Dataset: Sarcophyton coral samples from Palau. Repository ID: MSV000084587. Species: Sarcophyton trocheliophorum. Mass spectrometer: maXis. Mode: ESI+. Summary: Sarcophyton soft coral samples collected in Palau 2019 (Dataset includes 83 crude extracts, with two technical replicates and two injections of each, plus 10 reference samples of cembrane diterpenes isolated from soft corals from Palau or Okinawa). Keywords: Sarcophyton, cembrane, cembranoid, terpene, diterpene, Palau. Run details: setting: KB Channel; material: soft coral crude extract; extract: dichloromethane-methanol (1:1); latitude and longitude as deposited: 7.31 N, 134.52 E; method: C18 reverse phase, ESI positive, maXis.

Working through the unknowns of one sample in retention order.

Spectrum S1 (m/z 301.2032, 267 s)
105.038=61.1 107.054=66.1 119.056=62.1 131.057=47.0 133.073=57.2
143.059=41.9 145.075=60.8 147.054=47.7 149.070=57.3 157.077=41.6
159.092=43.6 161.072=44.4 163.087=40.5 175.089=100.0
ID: Not annotated.

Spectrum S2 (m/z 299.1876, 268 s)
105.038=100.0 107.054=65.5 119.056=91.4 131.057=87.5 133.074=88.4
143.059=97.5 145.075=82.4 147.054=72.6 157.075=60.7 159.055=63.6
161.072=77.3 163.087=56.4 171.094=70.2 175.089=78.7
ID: No confident match or formula.

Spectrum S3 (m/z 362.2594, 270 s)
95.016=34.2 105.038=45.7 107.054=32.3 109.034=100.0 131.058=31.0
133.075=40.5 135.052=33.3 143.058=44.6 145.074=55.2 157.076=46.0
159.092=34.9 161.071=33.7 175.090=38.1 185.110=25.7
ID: Unknown.

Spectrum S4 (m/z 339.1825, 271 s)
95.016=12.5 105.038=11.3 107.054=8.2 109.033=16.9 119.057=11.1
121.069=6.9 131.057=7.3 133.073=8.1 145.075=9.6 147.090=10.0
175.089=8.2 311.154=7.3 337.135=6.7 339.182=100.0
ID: Unknown.

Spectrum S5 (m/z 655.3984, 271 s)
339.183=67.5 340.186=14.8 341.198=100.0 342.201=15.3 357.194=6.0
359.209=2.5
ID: Ion formula probably C40H56NaO6+.

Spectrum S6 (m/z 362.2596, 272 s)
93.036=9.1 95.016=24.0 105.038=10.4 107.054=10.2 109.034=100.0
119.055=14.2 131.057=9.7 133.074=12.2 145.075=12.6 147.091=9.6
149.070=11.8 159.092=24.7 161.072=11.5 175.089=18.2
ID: Unassigned.

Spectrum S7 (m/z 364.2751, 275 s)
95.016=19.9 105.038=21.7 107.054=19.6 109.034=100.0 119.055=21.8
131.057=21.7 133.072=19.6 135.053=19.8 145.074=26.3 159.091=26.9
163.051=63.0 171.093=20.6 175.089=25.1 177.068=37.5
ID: No annotation.

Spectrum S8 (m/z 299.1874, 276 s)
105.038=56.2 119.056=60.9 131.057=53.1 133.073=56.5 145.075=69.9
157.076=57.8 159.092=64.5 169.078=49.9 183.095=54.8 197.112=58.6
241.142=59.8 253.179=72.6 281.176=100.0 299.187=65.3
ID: Losses from the precursor: H2O to 281.176.
